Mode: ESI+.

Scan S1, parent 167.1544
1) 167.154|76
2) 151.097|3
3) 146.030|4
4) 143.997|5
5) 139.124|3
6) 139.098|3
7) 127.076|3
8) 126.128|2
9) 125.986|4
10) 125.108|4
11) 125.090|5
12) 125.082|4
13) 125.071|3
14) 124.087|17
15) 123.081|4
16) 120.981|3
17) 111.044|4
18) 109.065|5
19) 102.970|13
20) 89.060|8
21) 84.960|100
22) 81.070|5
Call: Best ion formula, uncertain: C10H19N2+. The call may need more than this one scan. Much of the strong signal is not assigned to this ion. Observed at 377 s.

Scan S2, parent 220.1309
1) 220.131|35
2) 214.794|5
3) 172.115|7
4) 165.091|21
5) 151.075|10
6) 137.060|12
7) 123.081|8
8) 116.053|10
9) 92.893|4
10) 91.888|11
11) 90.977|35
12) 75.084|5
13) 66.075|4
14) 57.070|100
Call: Small ions: 123.081 C8H11O+, 57.070 C4H9+. Observed at 380 s.

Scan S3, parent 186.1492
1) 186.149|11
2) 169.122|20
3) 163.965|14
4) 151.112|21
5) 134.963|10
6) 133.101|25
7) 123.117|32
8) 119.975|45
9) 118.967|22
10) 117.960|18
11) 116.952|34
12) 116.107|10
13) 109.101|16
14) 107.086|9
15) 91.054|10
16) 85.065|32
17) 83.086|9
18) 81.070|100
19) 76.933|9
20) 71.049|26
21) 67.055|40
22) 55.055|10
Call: Ion C10H20NO2+, likely [M+NH4]+ of C10H16O2; structure open. Observed at 378 s.
Fragment ions: 55.055 = C4H7+ loss of C6H13NO2; 67.055 = C5H7+ loss of C5H13NO2; 71.049 = C4H7O+ loss of C6H13NO; 81.070 = C6H9+ loss of C4H11NO2; 83.086 = C6H11+ loss of C4H9NO2; 85.065 = C5H9O+ loss of C5H11NO; 91.054 = C7H7+ loss of C3H13NO2; 107.086 = C8H11+ loss of C2H9NO2; 109.101 = C8H13+ loss of C2H7NO2; 123.117 = C9H15+ loss of CH5NO2; 133.101 = C10H13+ loss of 2 H2O + NH3; 151.112 = C10H15O+ loss of H2O + NH3; 169.122 = C10H17O2+ loss of NH3; 186.149 = C10H20NO2+ precursor

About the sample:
Instrument: Q Exactive
Study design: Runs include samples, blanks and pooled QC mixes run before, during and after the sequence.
Data set: Laboratory UC Berkeley Metabolomics
